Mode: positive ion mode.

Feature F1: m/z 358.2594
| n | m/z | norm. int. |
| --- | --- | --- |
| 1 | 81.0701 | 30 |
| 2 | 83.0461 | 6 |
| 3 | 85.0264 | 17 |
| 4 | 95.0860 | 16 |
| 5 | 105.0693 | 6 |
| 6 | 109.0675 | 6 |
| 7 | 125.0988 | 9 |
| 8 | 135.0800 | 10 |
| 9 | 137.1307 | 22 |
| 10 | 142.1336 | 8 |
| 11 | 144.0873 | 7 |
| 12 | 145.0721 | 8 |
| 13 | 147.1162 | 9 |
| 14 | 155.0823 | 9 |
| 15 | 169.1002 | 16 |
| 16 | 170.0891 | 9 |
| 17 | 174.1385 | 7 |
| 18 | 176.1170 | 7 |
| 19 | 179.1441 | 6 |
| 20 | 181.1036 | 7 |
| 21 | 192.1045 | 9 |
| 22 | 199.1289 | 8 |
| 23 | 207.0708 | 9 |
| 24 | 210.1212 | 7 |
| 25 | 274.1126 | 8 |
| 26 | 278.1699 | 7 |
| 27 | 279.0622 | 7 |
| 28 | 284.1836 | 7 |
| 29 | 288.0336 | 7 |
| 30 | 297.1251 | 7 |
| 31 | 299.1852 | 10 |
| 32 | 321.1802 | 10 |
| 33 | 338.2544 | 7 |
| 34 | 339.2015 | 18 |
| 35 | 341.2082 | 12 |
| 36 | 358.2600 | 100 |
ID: Best ion formula, uncertain: C19H36NO5+. This scan alone may not settle the call. RT 307 s.

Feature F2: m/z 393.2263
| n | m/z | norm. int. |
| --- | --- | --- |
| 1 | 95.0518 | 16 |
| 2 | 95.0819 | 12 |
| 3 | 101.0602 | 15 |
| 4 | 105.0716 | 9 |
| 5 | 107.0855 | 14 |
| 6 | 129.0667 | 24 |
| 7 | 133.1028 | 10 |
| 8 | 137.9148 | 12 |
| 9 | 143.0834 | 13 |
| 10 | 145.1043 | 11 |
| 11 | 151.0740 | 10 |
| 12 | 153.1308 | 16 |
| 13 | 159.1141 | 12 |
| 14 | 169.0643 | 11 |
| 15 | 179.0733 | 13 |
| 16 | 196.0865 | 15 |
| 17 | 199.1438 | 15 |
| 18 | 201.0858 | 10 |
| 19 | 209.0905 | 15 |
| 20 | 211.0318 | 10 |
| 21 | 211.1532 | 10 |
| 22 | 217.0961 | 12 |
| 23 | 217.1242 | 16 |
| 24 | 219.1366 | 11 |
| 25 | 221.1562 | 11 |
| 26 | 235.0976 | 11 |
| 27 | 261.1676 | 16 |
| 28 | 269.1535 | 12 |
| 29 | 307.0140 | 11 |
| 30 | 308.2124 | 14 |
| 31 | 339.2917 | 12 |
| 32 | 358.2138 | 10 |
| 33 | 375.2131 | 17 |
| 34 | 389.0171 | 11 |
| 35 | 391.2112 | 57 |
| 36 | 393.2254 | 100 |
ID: Best ion formula, uncertain: C20H34NaO6+. This scan alone may not settle the call. RT 307 s.

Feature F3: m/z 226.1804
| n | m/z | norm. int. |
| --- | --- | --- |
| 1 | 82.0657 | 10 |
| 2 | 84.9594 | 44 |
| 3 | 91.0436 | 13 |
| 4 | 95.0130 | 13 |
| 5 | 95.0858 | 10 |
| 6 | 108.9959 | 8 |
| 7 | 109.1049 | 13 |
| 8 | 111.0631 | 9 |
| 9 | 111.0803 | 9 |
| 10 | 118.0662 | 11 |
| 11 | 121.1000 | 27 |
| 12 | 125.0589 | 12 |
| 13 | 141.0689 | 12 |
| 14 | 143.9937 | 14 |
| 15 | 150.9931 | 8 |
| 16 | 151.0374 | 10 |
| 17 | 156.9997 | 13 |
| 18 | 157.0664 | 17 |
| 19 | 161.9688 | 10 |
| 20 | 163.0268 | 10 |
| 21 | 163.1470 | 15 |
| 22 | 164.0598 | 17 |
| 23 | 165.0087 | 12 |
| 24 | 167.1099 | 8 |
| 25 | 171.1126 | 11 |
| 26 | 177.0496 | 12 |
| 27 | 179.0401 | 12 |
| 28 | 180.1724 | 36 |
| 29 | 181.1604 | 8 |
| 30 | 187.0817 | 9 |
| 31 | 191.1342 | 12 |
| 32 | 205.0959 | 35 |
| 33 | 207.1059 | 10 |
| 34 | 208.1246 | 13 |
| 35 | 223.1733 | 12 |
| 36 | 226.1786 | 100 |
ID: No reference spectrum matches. Formula: undetermined. Fragments with one fitting formula: 111.0803 C7H11O+, 95.0858 C7H11+, 82.0657 C5H8N+. RT 309 s.

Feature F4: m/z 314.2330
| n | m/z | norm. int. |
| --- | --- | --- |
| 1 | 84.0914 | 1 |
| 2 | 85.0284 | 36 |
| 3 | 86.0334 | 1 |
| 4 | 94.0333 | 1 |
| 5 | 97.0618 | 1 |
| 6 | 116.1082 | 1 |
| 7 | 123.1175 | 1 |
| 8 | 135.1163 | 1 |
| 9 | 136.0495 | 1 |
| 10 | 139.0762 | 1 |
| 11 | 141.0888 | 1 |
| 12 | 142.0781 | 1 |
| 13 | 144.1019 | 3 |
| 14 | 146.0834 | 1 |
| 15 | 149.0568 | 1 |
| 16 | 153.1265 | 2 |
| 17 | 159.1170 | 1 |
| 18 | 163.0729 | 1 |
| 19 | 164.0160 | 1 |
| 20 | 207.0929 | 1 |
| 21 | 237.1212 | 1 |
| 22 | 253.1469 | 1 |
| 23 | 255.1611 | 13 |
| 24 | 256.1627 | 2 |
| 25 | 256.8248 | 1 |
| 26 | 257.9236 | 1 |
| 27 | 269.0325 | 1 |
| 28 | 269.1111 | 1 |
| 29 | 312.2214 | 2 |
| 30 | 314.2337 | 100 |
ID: The ion is C17H32NO4+. This scan alone may not settle the call. Confidence 0.97. RT 310 s.

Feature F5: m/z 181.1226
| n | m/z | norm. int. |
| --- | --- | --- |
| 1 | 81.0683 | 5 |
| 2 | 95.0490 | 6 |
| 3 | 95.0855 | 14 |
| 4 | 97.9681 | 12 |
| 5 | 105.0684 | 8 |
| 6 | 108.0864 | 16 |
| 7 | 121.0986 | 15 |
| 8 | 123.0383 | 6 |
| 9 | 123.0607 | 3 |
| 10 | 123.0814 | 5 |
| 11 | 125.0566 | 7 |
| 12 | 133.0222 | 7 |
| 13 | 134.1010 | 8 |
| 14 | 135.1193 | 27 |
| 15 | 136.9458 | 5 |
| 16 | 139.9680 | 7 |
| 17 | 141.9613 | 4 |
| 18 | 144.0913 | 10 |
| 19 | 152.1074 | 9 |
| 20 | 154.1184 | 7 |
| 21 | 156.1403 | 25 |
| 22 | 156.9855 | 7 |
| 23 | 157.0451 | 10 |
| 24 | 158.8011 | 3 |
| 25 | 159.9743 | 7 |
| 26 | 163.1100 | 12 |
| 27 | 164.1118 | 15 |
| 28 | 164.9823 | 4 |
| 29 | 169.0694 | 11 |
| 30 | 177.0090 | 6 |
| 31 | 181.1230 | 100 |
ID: Likely formula C11H16O2 ([M+H]+, ion C11H17O2+). RT 310 s.

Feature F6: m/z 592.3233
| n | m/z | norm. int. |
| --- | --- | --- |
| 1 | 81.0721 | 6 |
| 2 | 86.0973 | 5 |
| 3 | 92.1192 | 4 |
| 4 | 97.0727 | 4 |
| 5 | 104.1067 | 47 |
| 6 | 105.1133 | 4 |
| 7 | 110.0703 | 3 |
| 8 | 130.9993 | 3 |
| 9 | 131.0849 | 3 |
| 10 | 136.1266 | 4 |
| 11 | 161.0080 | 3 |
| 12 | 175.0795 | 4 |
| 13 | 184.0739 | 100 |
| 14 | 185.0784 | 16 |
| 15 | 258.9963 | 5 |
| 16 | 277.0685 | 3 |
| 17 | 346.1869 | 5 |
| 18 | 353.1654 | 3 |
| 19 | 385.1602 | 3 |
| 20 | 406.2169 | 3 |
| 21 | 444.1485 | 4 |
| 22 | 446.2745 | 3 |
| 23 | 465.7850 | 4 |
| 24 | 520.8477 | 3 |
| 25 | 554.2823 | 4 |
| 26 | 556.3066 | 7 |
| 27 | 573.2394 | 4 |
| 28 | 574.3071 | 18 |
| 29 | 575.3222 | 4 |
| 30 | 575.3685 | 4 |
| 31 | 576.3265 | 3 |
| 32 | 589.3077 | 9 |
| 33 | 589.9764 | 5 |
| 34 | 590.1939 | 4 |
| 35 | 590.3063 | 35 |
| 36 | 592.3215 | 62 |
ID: Likely formula C28H50NO10P ([M+H]+, ion C28H51NO10P+). This scan alone may not settle the call. Confidence 0.76. RT 311 s.
Possible structures for C28H50NO10P [M+H]+ (probability): 2-(prostaglandin H2)-glycero-3-phosphocholine, CCCCCC(O)C=CC1C2CC(OO2)C1CC=CCCCC(=O)OC(CO)COP(=O)([O-])OCC[N+](C)(C)C, p=31%; 2-(prostaglandin E2)-glycero-3-phosphocholine, CCCCCC(O)C=CC1C(O)CC(=O)C1CC=CCCCC(=O)OC(CO)COP(=O)([O-])OCC[N+](C)(C)C, p=30%; other, p=39%

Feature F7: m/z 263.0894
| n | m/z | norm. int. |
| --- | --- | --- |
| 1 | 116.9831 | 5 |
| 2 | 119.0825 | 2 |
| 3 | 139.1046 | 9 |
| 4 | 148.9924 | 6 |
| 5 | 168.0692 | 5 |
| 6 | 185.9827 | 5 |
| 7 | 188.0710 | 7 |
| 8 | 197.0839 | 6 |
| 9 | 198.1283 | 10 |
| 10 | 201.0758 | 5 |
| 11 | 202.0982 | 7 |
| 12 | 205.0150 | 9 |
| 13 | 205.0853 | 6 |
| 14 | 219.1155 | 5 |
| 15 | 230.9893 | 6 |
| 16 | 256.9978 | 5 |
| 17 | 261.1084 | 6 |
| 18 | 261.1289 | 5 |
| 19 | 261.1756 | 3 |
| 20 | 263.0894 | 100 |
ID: Best ion formula, uncertain: C12H16NaO5+. This scan alone may not settle the call. RT 314 s.

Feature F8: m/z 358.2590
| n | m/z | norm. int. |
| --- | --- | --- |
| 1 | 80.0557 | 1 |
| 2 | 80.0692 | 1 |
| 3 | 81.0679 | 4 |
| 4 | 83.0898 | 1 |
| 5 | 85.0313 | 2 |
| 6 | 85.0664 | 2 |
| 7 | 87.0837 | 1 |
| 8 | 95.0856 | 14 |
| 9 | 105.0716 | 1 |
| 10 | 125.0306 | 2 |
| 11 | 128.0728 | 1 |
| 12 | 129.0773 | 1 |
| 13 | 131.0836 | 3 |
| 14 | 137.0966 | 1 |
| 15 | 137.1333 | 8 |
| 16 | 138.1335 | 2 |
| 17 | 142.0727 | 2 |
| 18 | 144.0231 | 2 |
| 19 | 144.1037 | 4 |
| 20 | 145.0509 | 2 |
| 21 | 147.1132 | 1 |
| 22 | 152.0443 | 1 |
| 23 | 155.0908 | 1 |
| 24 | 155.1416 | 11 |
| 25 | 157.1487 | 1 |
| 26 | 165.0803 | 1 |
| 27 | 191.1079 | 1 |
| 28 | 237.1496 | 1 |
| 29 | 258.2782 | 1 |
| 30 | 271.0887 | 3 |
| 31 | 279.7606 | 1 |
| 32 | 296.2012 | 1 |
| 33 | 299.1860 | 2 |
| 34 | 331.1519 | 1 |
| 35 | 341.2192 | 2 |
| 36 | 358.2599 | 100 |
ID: Best ion formula, uncertain: C19H36NO5+. RT 314 s.

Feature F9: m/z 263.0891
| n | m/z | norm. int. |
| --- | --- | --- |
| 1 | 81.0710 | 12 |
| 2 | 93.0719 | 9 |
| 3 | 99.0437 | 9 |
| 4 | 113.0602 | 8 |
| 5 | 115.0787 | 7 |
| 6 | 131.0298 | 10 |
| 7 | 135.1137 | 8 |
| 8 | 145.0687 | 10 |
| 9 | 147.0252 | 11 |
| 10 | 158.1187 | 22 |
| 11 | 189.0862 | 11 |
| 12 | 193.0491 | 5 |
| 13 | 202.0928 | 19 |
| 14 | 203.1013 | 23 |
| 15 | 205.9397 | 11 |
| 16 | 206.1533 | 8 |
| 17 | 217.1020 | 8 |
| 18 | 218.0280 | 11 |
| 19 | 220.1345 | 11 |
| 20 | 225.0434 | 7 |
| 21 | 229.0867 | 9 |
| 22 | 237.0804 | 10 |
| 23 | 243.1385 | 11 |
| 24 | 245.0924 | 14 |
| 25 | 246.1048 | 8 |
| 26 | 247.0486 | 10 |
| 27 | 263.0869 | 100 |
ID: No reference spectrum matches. Formula: undetermined. Fragments with one fitting formula: 113.0602 C6H9O2+, 99.0437 C5H7O2+. RT 315 s.

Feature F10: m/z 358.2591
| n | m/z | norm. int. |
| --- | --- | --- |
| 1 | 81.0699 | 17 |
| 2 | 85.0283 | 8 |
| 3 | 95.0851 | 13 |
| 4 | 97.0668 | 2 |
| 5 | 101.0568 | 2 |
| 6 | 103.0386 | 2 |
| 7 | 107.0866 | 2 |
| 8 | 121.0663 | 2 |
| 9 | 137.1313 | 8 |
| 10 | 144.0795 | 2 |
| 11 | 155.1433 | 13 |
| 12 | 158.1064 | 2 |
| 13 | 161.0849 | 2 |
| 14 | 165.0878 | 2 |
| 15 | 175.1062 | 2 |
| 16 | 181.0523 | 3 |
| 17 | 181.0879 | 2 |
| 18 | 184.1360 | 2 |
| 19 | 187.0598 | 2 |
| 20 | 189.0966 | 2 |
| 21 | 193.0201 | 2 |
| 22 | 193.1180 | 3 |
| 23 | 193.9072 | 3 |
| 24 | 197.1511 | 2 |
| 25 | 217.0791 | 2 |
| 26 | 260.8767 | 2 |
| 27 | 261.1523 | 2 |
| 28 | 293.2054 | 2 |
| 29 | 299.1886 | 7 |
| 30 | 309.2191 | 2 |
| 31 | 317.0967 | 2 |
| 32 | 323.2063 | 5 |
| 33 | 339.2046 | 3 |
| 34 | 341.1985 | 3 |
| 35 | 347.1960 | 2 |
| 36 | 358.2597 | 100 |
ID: Best ion formula, uncertain: C19H36NO5+. RT 315 s.

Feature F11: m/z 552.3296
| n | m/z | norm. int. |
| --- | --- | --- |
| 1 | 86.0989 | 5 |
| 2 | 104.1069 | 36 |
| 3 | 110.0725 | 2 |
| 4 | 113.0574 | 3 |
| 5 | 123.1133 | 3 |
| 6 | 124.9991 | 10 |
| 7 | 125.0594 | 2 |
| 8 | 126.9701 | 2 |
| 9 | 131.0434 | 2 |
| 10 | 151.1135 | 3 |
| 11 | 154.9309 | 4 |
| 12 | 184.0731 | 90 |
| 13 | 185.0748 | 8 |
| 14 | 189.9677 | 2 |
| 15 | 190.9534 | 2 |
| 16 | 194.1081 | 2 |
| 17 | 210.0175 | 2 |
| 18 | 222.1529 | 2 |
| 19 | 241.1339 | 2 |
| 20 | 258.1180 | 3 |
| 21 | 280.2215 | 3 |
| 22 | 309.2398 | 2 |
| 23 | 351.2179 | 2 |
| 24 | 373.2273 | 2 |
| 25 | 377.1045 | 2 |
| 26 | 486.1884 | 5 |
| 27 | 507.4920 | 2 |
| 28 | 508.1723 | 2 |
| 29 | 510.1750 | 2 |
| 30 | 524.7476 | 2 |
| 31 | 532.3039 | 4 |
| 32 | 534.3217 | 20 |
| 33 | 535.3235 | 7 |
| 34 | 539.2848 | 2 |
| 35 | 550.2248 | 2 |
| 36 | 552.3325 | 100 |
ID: The ion is C26H51NO9P+. This scan alone may not settle the call. Confidence 0.97. RT 315 s.

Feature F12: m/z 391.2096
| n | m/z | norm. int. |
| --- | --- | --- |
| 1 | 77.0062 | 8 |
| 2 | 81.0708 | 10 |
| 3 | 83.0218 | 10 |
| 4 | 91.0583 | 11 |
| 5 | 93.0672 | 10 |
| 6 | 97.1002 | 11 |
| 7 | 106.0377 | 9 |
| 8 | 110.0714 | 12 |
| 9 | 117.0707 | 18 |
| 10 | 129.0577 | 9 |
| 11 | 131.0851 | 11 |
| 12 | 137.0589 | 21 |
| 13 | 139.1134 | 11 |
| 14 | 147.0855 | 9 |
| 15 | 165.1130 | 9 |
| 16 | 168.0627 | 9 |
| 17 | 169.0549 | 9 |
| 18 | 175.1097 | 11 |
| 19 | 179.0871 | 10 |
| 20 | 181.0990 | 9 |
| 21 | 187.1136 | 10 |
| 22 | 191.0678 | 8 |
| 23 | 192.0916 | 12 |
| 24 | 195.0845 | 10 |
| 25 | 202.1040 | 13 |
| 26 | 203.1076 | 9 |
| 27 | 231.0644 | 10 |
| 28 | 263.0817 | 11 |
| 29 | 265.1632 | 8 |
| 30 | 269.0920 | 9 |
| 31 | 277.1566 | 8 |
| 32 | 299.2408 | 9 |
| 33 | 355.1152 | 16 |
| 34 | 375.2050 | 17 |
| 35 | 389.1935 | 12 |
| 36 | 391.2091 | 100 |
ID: Best ion formula, uncertain: C20H32NaO6+. RT 315 s.

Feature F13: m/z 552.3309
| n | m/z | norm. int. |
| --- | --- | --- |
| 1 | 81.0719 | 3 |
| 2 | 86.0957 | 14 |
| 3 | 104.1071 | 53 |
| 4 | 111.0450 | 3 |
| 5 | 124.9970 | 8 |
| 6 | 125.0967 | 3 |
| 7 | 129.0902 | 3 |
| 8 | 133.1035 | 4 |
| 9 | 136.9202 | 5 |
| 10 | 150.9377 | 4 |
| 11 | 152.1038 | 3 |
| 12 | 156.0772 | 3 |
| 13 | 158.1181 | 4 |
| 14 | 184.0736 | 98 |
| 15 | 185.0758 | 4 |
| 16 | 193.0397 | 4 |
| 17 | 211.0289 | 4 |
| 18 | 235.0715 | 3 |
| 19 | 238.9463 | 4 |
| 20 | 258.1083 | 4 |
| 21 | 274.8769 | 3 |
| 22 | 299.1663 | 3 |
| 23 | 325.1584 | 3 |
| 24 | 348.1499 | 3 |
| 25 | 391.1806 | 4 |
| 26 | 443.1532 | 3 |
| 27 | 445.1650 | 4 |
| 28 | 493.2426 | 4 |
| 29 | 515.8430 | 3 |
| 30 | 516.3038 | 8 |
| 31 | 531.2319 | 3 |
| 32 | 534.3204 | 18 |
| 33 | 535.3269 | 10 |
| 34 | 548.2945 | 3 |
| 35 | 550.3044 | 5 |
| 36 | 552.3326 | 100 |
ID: A weak lead: LPC 18:2;O2, C26H50NO9P, [M+H]+. Confidence 0.70. RT 316 s.

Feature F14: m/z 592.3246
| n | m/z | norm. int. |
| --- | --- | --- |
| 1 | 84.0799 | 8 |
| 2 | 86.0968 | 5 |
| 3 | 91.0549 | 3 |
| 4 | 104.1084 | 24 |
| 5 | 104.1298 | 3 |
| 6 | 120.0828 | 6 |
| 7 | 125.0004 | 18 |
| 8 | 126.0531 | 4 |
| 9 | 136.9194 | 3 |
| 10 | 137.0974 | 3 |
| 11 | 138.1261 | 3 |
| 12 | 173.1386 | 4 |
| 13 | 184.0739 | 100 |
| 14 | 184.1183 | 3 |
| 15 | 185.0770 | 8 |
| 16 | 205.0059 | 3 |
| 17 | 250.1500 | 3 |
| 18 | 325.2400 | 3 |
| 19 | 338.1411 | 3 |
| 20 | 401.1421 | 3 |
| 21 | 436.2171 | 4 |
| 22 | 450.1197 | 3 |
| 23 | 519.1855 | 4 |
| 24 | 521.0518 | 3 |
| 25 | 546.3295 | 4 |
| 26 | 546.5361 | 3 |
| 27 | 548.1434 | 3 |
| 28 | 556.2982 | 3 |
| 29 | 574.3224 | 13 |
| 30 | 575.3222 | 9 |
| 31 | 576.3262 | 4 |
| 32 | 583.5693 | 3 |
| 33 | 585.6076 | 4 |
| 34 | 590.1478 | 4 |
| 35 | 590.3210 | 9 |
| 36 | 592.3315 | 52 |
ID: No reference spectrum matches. Formula candidates: C28H51NO10P+, score 0.20. Fragments with one fitting formula: 86.0968 C5H12N+. RT 317 s.

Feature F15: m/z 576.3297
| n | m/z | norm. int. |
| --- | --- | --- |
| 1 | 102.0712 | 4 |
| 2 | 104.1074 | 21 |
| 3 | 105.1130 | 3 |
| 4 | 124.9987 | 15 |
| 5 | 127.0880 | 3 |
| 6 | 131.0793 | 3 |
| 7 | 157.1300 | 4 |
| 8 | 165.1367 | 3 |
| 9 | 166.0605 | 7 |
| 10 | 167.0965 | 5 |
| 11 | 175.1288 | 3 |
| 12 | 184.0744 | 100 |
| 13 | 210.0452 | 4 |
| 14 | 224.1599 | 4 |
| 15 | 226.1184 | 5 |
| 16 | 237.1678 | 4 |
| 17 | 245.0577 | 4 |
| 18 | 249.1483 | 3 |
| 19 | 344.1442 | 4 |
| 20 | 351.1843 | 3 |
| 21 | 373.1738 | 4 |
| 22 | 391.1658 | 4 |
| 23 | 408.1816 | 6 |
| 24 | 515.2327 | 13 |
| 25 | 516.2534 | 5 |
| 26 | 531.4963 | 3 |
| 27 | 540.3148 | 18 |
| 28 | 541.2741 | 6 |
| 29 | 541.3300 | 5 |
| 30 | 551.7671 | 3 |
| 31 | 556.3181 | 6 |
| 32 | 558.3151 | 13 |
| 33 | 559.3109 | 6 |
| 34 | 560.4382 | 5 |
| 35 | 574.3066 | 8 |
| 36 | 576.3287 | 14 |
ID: Peaks explained: 245.0577 C10H14O5P+, 184.0744 C5H15NO4P+, 104.1074 C5H14NO+. Likely formula C28H50NO9P ([M+H]+, ion C28H51NO9P+). Confidence 0.77. RT 317 s.

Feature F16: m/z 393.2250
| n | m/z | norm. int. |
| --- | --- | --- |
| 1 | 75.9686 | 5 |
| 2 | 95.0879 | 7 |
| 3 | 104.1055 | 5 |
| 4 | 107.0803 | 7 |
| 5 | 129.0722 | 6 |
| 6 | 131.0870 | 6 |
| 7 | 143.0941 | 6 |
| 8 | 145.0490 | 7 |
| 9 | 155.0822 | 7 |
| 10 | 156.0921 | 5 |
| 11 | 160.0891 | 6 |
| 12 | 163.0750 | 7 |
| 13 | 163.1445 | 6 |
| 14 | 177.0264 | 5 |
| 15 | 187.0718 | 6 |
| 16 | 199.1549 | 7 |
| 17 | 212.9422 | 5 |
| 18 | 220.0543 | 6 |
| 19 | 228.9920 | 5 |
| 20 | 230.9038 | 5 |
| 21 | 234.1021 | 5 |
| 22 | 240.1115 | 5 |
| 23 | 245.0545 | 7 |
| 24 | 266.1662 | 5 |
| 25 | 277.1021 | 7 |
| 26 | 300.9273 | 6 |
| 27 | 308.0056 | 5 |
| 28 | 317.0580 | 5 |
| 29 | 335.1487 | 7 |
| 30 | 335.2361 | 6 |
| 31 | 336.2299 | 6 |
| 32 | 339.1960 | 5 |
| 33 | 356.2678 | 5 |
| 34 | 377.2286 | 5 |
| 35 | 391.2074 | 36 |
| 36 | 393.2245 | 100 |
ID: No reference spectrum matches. Formula: undetermined. Fragments with one fitting formula: 163.1445 C7H19N2O2+, 155.0822 C7H11N2O2+. RT 317 s.

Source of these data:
Organism: Homo sapiens
Acquired on: maXis 4G
Preparation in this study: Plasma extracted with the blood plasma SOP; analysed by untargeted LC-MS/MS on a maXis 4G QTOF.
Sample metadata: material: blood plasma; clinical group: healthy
Project: Nobel twin study blood plasma
Repository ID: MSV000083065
